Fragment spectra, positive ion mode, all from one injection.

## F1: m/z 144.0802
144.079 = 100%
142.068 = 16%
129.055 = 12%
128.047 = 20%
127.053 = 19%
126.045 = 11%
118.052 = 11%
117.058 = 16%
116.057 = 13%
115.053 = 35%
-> Composition C10H10N+; not identified further. Eluted at 1.5 min.

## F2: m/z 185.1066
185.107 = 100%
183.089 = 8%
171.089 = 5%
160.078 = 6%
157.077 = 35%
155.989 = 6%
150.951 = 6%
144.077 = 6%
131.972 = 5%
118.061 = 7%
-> Composition C12H13N2+; not identified further. This scan alone may not settle the call. Eluted at 1.7 min.

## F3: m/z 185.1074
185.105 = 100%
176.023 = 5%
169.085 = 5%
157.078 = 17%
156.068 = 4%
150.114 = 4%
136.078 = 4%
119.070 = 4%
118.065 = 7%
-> Tentative composition C12H13N2+. Eluted at 1.8 min.

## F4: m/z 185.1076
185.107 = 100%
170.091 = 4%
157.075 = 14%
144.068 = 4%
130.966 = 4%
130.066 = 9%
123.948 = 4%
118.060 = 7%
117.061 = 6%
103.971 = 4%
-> Ion C12H13N2+, likely [M+H]+ of C12H12N2; structure open. Eluted at 1.8 min.

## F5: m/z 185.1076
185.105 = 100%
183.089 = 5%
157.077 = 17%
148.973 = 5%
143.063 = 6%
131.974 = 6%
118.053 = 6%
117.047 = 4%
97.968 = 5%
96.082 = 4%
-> Composition C12H13N2+; not identified further. This scan alone may not settle the call. Eluted at 1.9 min.

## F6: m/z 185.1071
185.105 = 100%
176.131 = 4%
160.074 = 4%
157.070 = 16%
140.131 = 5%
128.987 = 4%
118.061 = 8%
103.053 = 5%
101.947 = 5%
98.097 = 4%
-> Tentative composition C12H13N2+. This scan alone may not settle the call. Eluted at 2.0 min.

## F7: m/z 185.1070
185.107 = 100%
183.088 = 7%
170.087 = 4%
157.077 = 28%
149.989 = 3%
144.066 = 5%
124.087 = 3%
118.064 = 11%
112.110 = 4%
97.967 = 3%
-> Tentative composition C12H13N2+. This scan alone may not settle the call. Eluted at 2.1 min.

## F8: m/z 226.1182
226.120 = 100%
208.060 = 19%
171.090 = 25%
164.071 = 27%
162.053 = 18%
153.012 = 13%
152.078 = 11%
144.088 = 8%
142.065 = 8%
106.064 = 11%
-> Not annotated. Eluted at 2.2 min.

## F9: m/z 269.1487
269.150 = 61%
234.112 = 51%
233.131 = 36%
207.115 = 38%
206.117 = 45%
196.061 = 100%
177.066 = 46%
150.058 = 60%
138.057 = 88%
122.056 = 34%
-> Losses from the precursor: H2O + NH3 to 234.112. Eluted at 2.4 min.

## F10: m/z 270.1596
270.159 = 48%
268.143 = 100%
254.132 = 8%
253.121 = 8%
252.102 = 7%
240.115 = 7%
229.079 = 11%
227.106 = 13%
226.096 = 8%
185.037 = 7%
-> Tentative composition C16H20N3O+. Eluted at 2.5 min.

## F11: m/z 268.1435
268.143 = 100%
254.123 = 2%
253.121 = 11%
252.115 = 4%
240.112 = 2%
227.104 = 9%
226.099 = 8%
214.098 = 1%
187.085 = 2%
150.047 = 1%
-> Ion C16H18N3O+, likely [M+H]+ of C16H17N3O; structure open. (p = 0.80). Eluted at 2.5 min.
Fragment ions: 268.143 precursor; 240.112 C14H14N3O+ (C2H4 lost); 226.099 C13H12N3O+ (C3H6 lost); 214.098 C12H12N3O+ (C4H6 lost); 187.085 C11H11N2O+ (C5H7N lost)

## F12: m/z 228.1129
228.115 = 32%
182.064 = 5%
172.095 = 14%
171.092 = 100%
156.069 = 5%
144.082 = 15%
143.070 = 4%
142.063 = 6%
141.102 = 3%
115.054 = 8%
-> Tentative composition C13H14N3O+. This scan alone may not settle the call. (p = 0.69). Eluted at 2.6 min.
Fragment ions: 228.115 precursor; 171.092 C11H11N2+ (C2H3NO lost); 115.054 C9H7+ (C4H7N3O lost)

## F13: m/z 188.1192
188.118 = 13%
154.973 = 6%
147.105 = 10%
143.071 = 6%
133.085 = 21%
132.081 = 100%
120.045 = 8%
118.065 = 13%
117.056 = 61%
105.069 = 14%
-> Fragments with one fitting formula: 132.081 C9H10N+, 118.065 C8H8N+. Candidate ion formulas, none certain: C11H14N3+ 0.28. Eluted at 2.9 min.

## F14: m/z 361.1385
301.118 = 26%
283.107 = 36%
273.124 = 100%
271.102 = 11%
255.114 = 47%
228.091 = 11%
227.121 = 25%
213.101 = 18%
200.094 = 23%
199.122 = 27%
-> Ion C18H21N2O6+, likely [M+H]+ of C18H20N2O6; structure open. (p = 0.84). Eluted at 3.1 min.
Fragment ions: 301.118 C16H17N2O4+ (C2H4O2 lost); 283.107 C16H15N2O3+ (C2H6O3 lost); 273.124 C15H17N2O3+ (C3H4O3 lost); 255.114 C15H15N2O2+ (C3H6O4 lost); 213.101 C13H13N2O+ (C5H8O5 lost); 199.122 C13H15N2+ (C5H6O6 lost)

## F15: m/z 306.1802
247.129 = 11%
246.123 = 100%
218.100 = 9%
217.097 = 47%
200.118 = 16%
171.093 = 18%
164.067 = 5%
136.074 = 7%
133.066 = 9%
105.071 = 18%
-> Ion C16H24N3O3+, likely [M+H]+ of C16H23N3O3; structure open. (p = 0.89). Eluted at 3.3 min.
Fragment ions: 246.123 C13H16N3O2+ (C3H8O lost); 217.097 C12H13N2O2+ (C4H11NO lost); 200.118 C12H14N3+ (C4H10O3 lost); 133.066 C9H9O+ (C7H15N3O2 lost); 105.071 C8H9+

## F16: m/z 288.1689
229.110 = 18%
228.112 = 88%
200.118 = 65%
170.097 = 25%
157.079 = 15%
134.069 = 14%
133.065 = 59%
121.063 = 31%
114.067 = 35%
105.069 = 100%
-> Tentative composition C16H22N3O2+. Another ion of the same compound would help confirm this. (p = 0.86). Eluted at 3.4 min.
Fragment ions: 228.112 C13H14N3O+ (C3H8O lost); 200.118 C12H14N3+ (C4H8O2 lost); 170.097 C12H12N+ (C4H10N2O2 lost); 133.065 C9H9O+ (C7H13N3O lost); 105.069 C8H9+ (C8H13N3O2 lost)

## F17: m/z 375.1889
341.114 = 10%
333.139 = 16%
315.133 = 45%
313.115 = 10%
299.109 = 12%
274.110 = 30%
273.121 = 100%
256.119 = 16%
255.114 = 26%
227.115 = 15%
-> Tentative composition C20H27N2O5+. This scan alone may not settle the call. (p = 0.90). Eluted at 3.4 min.
Fragment ions: 315.133 C17H19N2O4+ (C3H8O lost); 313.115 C17H17N2O4+ (C3H10O lost); 273.121 C15H17N2O3+ (C5H10O2 lost); 256.119 C12H18NO5+ (C8H9N lost); 255.114 C15H15N2O2+ (C5H12O3 lost)

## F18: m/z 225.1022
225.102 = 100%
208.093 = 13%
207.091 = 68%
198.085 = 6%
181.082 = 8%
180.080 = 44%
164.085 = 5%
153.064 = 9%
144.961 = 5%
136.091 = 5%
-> Tentative composition C14H13N2O+. (p = 0.83). Eluted at 3.5 min.
Fragment ions: 225.102 precursor; 207.091 C14H11N2+ (H2O lost); 180.080 C13H10N+ (CH3NO lost)

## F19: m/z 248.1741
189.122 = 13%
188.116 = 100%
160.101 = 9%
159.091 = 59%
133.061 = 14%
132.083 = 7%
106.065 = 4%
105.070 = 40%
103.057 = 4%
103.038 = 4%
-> Fragments with one fitting formula: 105.070 C8H9+. Candidate ion formulas, none certain: C14H22N3O+ 0.09. Eluted at 3.7 min.

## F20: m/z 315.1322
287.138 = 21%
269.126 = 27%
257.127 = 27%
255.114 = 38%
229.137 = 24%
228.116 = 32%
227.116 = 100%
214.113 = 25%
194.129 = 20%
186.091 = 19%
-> Ion C17H19N2O4+, likely [M+H]+ of C17H18N2O4; structure open. (p = 0.84). Eluted at 3.8 min.
Fragment ions: 287.138 C16H19N2O3+ (CO lost); 269.126 C16H17N2O2+ (CH2O2 lost); 257.127 C15H17N2O2+ (C2H2O2 lost); 255.114 C15H15N2O2+ (C2H4O2 lost); 227.116 C14H15N2O+ (C3H4O3 lost); 186.091 C12H12NO+ (C5H7NO3 lost)

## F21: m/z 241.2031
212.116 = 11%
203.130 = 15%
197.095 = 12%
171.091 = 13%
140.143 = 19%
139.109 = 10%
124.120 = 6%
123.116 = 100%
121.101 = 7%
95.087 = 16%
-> Fragments with one fitting formula: 140.143 C9H18N+. Eluted at 3.8 min.

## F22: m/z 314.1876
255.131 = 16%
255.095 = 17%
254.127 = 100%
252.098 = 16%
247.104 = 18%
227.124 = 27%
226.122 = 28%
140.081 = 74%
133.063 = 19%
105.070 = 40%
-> Fragments with one fitting formula: 105.070 C8H9+. Eluted at 4.0 min.

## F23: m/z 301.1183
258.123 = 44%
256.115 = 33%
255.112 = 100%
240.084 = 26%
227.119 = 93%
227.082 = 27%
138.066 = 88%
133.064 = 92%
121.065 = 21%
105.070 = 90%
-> Ion C16H17N2O4+, likely [M+H]+ of C16H16N2O4; structure open. (p = 0.77). Eluted at 4.1 min.
Fragment ions: 255.112 C15H15N2O2+ (CH2O2 lost); 227.119 C14H15N2O+ (C2H2O3 lost); 227.082 C13H11N2O2+ (C3H6O2 lost); 133.064 C9H9O+ (C7H8N2O3 lost); 121.065 C8H9O+ (C8H8N2O3 lost); 105.070 C8H9+ (C8H8N2O4 lost)

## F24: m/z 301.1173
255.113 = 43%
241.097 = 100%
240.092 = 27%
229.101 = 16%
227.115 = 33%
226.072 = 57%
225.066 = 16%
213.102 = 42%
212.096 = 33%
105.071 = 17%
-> Ion C16H17N2O4+, likely [M+H]+ of C16H16N2O4; structure open. (p = 0.75). Eluted at 4.2 min.
Fragment ions: 255.113 C15H15N2O2+ (CH2O2 lost); 241.097 C14H13N2O2+ (C2H4O2 lost); 225.066 C13H9N2O2+ (C3H8O2 lost); 213.102 C13H13N2O+ (C3H4O3 lost); 105.071 C8H9+ (C8H8N2O4 lost)

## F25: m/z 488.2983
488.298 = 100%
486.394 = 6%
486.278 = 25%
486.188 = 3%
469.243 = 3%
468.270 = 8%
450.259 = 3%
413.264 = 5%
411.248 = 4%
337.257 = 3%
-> Ion C26H43NNaO6+, likely [M+Na]+ of C26H43NO6; structure open. Eluted at 4.5 min.

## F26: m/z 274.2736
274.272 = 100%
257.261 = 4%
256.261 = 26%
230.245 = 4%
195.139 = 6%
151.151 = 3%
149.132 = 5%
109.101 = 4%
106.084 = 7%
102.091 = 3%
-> Tentative composition C16H36NO2+. (p = 0.86). Eluted at 4.8 min.
Fragment ions: 274.272 precursor; 256.261 C16H34NO+ (H2O lost); 230.245 C14H32NO+ (C2H4O lost); 149.132 C11H17+ (C5H19NO2 lost); 109.101 C8H13+ (C8H23NO2 lost); 102.091 C5H12NO+ (C11H24O lost)
Candidates, with the chance of each: Lauryldiethanolamine, CCCCCCCCCCCCN(CCO)CCO as [M+H]+ (7%); Palmitic acid, CCCCCCCCCCCCCCCC(=O)O as [M+NH4]+ (3%); something else (90%)

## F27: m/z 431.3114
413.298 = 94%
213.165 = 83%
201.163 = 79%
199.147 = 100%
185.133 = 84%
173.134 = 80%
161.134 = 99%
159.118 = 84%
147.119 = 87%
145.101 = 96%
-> Composition C27H43O4+; not identified further. This scan alone may not settle the call. Eluted at 5.0 min.

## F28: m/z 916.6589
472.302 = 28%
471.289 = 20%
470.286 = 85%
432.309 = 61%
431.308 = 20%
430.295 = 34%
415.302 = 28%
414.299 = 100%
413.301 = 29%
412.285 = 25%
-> Tentative composition C52H90N3O10+. Another ion of the same compound would help confirm this. (p = 0.85). Eluted at 5.1 min.
Fragment ions: 430.295 C26H40NO4+; 414.299 C26H40NO3+; 412.285 C26H38NO3+

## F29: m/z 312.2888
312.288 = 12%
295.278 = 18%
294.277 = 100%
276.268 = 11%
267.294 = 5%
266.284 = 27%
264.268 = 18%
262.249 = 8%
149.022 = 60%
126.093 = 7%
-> Tentative composition C19H38NO2+. This scan alone may not settle the call. (p = 0.82). Eluted at 5.3 min.
Fragment ions: 312.288 precursor; 294.277 C19H36NO+ (H2O lost); 276.268 C19H34N+ (2 H2O lost); 266.284 C18H36N+ (CH2O2 lost); 264.268 C18H34N+ (CH4O2 lost)

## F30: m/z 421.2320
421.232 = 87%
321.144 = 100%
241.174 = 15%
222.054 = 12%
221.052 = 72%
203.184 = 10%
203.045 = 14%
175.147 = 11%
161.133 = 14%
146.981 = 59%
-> Tentatively Tri(butoxyethyl)phosphate, CCCCOCCOP(=O)(OCCOCCCC)OCCOCCCC (C18H39O7P, [M+Na]+). (p = 0.58). Eluted at 5.3 min.
Fragment ions: 421.232 precursor; 321.144 C12H27NaO6P+ (C6H12O lost); 175.147 C13H19+; 161.133 C12H17+; 146.981 C2H5NaO4P+
Candidates for C18H39O7P [M+Na]+, with the chance of each: Tri(butoxyethyl)phosphate, CCCCOCCOP(=O)(OCCOCCCC)OCCOCCCC (63%); something else (37%)

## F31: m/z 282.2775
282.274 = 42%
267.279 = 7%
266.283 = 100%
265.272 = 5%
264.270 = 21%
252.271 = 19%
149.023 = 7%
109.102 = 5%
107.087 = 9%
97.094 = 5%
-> Composition C18H36NO+; not identified further. This scan alone may not settle the call. Eluted at 5.5 min.

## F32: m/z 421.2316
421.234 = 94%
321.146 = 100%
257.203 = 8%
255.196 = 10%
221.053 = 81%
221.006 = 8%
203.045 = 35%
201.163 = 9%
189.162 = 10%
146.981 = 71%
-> Ion C18H39NaO7P+, likely [M+Na]+ of C18H39O7P; structure open. (p = 0.93). Eluted at 5.5 min.
Fragment ions: 421.234 precursor; 255.196 C15H27O3+ (C3H12NaO4P lost); 146.981 C2H5NaO4P+
Candidates for C18H39O7P [M+Na]+, with the chance of each: Tri(butoxyethyl)phosphate, CCCCOCCOP(=O)(OCCOCCCC)OCCOCCCC (16%); something else (84%)

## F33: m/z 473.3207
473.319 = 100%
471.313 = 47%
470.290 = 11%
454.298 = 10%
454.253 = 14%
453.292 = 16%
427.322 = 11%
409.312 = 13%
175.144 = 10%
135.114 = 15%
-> Tentative composition C27H46NaO5+. This scan alone may not settle the call. Eluted at 5.7 min.

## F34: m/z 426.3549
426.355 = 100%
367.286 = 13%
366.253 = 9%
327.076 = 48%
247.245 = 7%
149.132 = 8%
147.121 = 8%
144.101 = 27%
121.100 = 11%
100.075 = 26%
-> Tentative composition C25H48NO4+. This scan alone may not settle the call. Eluted at 6.1 min.

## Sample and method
Source given for the study: animalia
Acquired on: maXis
Preparation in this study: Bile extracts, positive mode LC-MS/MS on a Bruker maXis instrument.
Material: bile
Method: positive mode LC-MS/MS, maXis
Title: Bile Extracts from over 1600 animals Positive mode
